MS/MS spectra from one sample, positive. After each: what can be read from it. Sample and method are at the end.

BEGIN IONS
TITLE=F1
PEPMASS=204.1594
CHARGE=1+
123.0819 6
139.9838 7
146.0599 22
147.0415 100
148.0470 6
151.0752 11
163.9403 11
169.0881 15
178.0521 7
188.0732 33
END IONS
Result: Ion formula probably C10H22NO3+. The call may need more than this one scan. Much of the strong signal is not assigned to this ion. Retention 1.2 min.

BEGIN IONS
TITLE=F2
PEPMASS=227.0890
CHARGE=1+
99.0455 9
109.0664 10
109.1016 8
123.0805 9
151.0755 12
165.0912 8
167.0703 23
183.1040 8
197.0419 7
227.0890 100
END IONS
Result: Ion formula C9H16NaO5+; adduct and structure open. This ion alone may not settle the call. Retention 1.6 min.

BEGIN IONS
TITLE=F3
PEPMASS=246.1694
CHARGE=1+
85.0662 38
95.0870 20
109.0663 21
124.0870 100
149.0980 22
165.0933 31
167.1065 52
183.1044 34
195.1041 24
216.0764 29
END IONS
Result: Ion formula C12H24NO4+; adduct and structure open. This scan alone may not settle the call. Retention 1.4 min.

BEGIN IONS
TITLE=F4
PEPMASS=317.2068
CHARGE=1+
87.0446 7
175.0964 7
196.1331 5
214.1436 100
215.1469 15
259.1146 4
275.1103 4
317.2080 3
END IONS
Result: Ranked ion formulas (unconfirmed): C15H29N2O5+ (71% of fragment height). The first would be C15H28N2O5 as [M+H]+. If C15H29N2O5+: peaks explained: 214.1436 C11H20NO3+, 196.1331 C11H18NO2+, 175.0964 C8H15O4+, 87.0446 C4H7O2+. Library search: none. Retention 1.4 min.

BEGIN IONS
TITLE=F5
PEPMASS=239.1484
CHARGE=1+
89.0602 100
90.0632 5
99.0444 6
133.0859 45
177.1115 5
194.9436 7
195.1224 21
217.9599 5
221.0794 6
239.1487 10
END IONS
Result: [M+H]+ of C10H22O6; best candidate, uncertain: pentaethylene glycol, OCCOCCOCCOCCOCCO. Retention 1.3 min.
Fragment ions: 239.1487 = C10H23O6+ precursor | 195.1224 = C8H19O5+ loss of C2H4O | 177.1115 = C8H17O4+ loss of C2H6O2 | 99.0444 = C5H7O2+ | 89.0602 = C4H9O2+
Possible structures for C10H22O6 [M+H]+ (probability): 0.52 pentaethylene glycol, OCCOCCOCCOCCOCCO | 0.48 something else

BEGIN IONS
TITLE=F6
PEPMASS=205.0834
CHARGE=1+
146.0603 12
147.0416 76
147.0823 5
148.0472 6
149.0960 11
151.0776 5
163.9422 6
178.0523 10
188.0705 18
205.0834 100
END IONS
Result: Ion formula probably C10H14NaO3+. This scan alone may not settle the call. Retention 1.3 min.
Fragment ions: 205.0834 = C10H14NaO3+ precursor | 147.0416 = C7H8NaO2+ loss of C3H6O

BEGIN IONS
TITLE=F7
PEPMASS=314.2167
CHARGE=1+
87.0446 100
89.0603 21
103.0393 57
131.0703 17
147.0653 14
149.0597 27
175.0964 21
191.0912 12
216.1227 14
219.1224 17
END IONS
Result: Ion formula probably C13H32NO7+. The call may need more than this one scan. Retention 1.4 min.
Fragment ions: 219.1224 = C10H19O5+ loss of C3H13NO2 | 216.1227 = C10H18NO4+ loss of C3H14O3 | 149.0597 = C9H9O2+ | 147.0653 = C6H11O4+ | 131.0703 = C6H11O3+ | 103.0393 = C4H7O3+ | 89.0603 = C4H9O2+ | 87.0446 = C4H7O2+
Possible structures for C13H28O7 [M+NH4]+ (probability): 0.21 hexaethylene glycol monomethyl ether, COCCOCCOCCOCCOCCOCCO | 0.04 OCCCOCCOCCOCCOCCOCCO | 0.75 something else

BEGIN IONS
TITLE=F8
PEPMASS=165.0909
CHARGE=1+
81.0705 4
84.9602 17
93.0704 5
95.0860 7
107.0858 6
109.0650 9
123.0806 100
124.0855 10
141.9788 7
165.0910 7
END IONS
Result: Likely formula C10H12O2 ([M+H]+, ion C10H13O2+). Retention 1.3 min.
Fragment ions: 165.0910 = C10H13O2+ precursor | 123.0806 = C8H11O+ loss of C2H2O | 109.0650 = C7H9O+ loss of C3H4O | 107.0858 = C8H11+ loss of C2H2O2 | 95.0860 = C7H11+ loss of C3H2O2 | 93.0704 = C7H9+ loss of C3H4O2 | 81.0705 = C6H9+ loss of C4H4O2

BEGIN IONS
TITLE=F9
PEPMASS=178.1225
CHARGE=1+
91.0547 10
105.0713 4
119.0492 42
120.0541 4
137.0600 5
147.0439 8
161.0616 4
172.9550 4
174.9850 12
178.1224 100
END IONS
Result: Ion formula probably C11H16NO+. Retention 1.2 min.
Fragment ions: 178.1224 = C11H16NO+ precursor | 119.0492 = C8H7O+ loss of C3H9N | 91.0547 = C7H7+ loss of C4H9NO

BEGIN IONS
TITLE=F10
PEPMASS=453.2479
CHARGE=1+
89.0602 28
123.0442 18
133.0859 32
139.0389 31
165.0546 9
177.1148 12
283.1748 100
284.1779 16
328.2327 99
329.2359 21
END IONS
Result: Small ions: 123.0442 C7H7O2+, 89.0602 C4H9O2+. No formula scored well. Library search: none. Retention 1.3 min.

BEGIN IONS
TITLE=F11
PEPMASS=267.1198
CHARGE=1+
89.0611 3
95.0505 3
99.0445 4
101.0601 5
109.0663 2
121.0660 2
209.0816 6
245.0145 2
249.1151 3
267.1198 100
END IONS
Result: Ion formula probably C12H20NaO5+. Retention 1.5 min.

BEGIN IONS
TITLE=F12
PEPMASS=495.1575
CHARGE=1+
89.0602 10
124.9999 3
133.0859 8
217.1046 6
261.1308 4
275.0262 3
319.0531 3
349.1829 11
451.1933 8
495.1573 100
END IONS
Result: Small ions: 89.0602 C4H9O2+. No formula scored well. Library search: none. Retention 1.5 min.

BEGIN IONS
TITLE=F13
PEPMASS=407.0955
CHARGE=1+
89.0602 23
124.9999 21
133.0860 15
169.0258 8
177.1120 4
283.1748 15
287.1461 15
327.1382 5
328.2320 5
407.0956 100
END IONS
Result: Mass differences fit SO3 to 327.1382. Small ions: 89.0602 C4H9O2+. No formula scored well. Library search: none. Retention 1.3 min.

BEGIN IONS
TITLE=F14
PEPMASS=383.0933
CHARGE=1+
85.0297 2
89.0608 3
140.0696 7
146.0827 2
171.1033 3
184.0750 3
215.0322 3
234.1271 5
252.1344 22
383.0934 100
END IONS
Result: Ion formula probably C15H20NaO10+. This scan alone may not settle the call. Retention 1.6 min.

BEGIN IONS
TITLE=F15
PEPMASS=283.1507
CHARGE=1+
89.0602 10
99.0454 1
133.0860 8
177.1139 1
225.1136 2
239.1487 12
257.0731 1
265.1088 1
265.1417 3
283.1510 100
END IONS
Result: Likely formula C13H24O5 ([M+Na]+, ion C13H24NaO5+). This scan alone may not settle the call. Retention 1.4 min.
Fragment ions: 283.1510 = C13H24NaO5+ precursor | 265.1417 = C13H22NaO4+ loss of H2O | 89.0602 = C4H9O2+

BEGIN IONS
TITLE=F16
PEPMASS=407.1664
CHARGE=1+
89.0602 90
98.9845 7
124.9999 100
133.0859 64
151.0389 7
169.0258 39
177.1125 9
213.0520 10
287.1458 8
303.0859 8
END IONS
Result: Small ions: 89.0602 C4H9O2+. No formula scored well. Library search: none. Retention 1.4 min.

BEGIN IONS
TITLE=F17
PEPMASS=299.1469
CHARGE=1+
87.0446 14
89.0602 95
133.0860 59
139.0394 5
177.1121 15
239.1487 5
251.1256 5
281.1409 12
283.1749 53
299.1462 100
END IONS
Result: Ion formula probably C13H24NaO6+. This scan alone may not settle the call. Retention 1.4 min.
Fragment ions: 299.1462 = C13H24NaO6+ precursor | 251.1256 = C12H20NaO4+ loss of CH4O2 | 239.1487 = C10H23O6+ loss of C3HNa | 177.1121 = C8H17O4+ | 139.0394 = C7H7O3+ | 89.0602 = C4H9O2+ | 87.0446 = C4H7O2+

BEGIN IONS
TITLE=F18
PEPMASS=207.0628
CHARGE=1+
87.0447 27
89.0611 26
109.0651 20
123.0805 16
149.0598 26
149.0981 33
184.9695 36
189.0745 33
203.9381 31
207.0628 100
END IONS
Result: Ion formula C9H12NaO4+; adduct and structure open. This ion alone may not settle the call. Retention 1.2 min.

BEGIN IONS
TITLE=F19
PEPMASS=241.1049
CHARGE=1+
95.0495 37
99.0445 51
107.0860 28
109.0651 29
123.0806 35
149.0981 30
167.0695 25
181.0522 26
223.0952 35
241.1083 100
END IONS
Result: Ion formula probably C12H17O5+. Retention 1.5 min.

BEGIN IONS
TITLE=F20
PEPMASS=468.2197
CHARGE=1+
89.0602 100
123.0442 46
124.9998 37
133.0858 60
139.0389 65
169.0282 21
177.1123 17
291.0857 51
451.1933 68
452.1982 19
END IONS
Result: Likely formula C16H35O12P ([M+NH4]+, ion C16H39NO12P+). This ion alone may not settle the call. Retention 1.5 min.
Fragment ions: 451.1933 = C16H36O12P+ loss of NH3 | 177.1123 = C8H17O4+ | 139.0389 = C7H7O3+ | 124.9998 = C2H6O4P+ | 123.0442 = C7H7O2+ | 89.0602 = C4H9O2+

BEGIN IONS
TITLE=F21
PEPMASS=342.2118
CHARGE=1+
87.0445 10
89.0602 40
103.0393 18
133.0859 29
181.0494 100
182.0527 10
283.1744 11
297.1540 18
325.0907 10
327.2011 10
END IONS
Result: Ion formula probably C14H32NO8+. Retention 1.6 min.
Fragment ions: 297.1540 = C12H25O8+ loss of C2H7N | 283.1744 = C12H27O7+ loss of C2H5NO | 181.0494 = C9H9O4+ | 103.0393 = C4H7O3+ | 89.0602 = C4H9O2+ | 87.0445 = C4H7O2+

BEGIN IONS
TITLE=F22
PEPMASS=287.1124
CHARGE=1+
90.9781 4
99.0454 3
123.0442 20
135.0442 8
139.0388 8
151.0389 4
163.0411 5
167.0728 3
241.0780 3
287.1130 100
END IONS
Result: Ion formula probably C13H19O7+. Retention 1.5 min.
Fragment ions: 287.1130 = C13H19O7+ precursor | 151.0389 = C8H7O3+ | 139.0388 = C7H7O3+ | 135.0442 = C8H7O2+ | 123.0442 = C7H7O2+

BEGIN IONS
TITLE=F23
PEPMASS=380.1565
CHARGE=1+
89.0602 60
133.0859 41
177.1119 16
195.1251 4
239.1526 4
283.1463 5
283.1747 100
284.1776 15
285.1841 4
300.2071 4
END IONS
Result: [M+NH4]+ of C12H26O10S; best candidate, uncertain: O=S(=O)(O)OCCOCCOCCOCCOCCOCCO. Retention 1.2 min.
Fragment ions: 283.1747 = C12H27O7+ loss of H3NO3S | 177.1119 = C8H17O4+ | 89.0602 = C4H9O2+
Possible structures for C12H26O10S [M+NH4]+ (probability): 0.62 O=S(=O)(O)OCCOCCOCCOCCOCCOCCO | 0.38 something else

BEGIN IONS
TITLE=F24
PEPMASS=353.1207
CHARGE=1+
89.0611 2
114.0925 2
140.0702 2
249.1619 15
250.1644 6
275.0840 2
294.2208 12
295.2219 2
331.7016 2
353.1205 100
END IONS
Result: Ion formula probably C15H22NaO8+. This scan alone may not settle the call. Retention 1.1 min.

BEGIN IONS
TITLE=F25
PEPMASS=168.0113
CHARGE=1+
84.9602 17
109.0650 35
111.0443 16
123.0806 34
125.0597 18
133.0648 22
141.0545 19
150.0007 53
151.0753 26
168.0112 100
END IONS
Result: Ion formula probably C7H6NO2S+. Much of the strong signal is not assigned to this ion. Retention 1.2 min.

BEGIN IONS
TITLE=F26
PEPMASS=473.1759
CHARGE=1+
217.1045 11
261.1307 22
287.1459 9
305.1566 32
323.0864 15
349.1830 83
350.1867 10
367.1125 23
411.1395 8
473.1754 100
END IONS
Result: Likely formula C16H35O12P ([M+Na]+, ion C16H35NaO12P+). Retention 1.5 min.
Fragment ions: 473.1754 = C16H35NaO12P+ precursor | 411.1395 = C14H29NaO10P+ loss of C2H6O2 | 367.1125 = C12H25NaO9P+ | 349.1830 = C14H30NaO8+ | 323.0864 = C10H21NaO8P+ | 305.1566 = C12H26NaO7+ | 287.1459 = C12H24NaO6+ | 261.1307 = C10H22NaO6+ | 217.1045 = C8H18NaO5+
Possible structures for C16H35O12P [M+Na]+ (probability): 0.14 O=P(O)(O)OCCOCCOCCOCCOCCOCCOCCOCCO (in silico) | 0.86 something else

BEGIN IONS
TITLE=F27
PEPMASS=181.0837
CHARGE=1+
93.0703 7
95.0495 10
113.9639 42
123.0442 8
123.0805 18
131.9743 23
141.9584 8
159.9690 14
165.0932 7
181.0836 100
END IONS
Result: Ion formula probably C8H14NaO3+. The call may need more than this one scan. Retention 1.2 min.

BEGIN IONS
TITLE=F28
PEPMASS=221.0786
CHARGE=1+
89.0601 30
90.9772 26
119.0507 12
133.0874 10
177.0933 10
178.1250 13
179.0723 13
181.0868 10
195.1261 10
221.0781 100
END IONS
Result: Ion formula probably C10H14NaO4+. Retention 1.3 min.

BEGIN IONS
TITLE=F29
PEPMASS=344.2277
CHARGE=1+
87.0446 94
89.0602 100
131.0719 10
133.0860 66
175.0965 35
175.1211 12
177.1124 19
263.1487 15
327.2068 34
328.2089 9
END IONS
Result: Likely heptaethylene glycol, OCCOCCOCCOCCOCCOCCOCCO (C14H30O8, [M+NH4]+). Retention 1.4 min.
Fragment ions: 263.1487 = C12H23O6+ loss of C2H11NO2 | 177.1124 = C8H17O4+ | 175.0965 = C8H15O4+ | 89.0602 = C4H9O2+ | 87.0446 = C4H7O2+
Possible structures for C14H30O8 [M+NH4]+ (probability): 0.83 heptaethylene glycol, OCCOCCOCCOCCOCCOCCOCCO | 0.17 something else

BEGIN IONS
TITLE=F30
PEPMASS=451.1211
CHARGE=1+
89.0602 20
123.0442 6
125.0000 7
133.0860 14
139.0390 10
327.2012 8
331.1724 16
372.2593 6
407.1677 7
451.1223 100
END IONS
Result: Small ions: 123.0442 C7H7O2+, 89.0602 C4H9O2+. No formula scored well. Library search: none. Retention 1.4 min.

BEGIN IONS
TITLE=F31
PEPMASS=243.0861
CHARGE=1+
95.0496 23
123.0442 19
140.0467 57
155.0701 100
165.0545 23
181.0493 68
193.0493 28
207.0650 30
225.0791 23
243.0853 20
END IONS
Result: [M+H]+ of C11H14O6; best candidate, uncertain: 2,3-dihydroxy-1-(4-hydroxy-3,5-dimethoxyphenyl)propan-1-one, COc1cc(C(=O)C(O)CO)cc(OC)c1O. Retention 1.4 min.
Fragment ions: 243.0853 = C11H15O6+ precursor | 207.0650 = C11H11O4+ loss of 2 H2O | 193.0493 = C10H9O4+ loss of CH6O2 | 181.0493 = C9H9O4+ loss of C2H6O2 | 165.0545 = C9H9O3+ loss of C2H6O3 | 155.0701 = C8H11O3+ loss of C3H4O3 | 140.0467 = C7H8O3+• | 123.0442 = C7H7O2+ | 95.0496 = C6H7O+
Possible structures for C11H14O6 [M+H]+ (probability): 0.60 2,3-dihydroxy-1-(4-hydroxy-3,5-dimethoxyphenyl)propan-1-one, COc1cc(C(=O)C(O)CO)cc(OC)c1O | 0.03 methyl 2-hydroxy-2-(4-hydroxy-3,5-dimethoxyphenyl)acetate, COC(=O)C(O)c1cc(OC)c(O)c(OC)c1 | 0.37 something else

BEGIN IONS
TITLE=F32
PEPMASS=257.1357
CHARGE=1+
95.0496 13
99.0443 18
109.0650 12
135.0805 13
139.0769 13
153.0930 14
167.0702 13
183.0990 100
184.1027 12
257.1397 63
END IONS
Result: No formula scored well. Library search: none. Retention 1.6 min.

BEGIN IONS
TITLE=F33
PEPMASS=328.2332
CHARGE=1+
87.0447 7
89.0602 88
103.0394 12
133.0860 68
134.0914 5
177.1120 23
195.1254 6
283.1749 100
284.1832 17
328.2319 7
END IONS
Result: [M+NH4]+ of C14H30O7; best candidate, uncertain: CCOCCOCCOCCOCCOCCOCCO. Retention 1.5 min.
Fragment ions: 328.2319 = C14H34NO7+ precursor | 283.1749 = C12H27O7+ loss of C2H7N | 177.1120 = C8H17O4+ | 103.0394 = C4H7O3+ | 89.0602 = C4H9O2+ | 87.0447 = C4H7O2+
Possible structures for C14H30O7 [M+NH4]+ (probability): 0.61 CCOCCOCCOCCOCCOCCOCCO | 0.39 something else

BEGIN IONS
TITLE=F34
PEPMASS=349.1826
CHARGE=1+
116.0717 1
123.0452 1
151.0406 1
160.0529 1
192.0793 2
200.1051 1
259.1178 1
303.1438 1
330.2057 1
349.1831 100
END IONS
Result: Ion formula C14H30NaO8+; adduct and structure open. This ion alone may not settle the call. Retention 1.4 min.

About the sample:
Source given for the study: drinking fountain
Mass spectrometer: Q Exactive
Preparation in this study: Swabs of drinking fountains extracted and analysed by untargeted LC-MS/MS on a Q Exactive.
Material: drinking fountain swab
Setting: public drinking fountain
Project: Wide MS Course Human Habitat Group 5
Tags: Metabolomics, Meta-metabolimcs
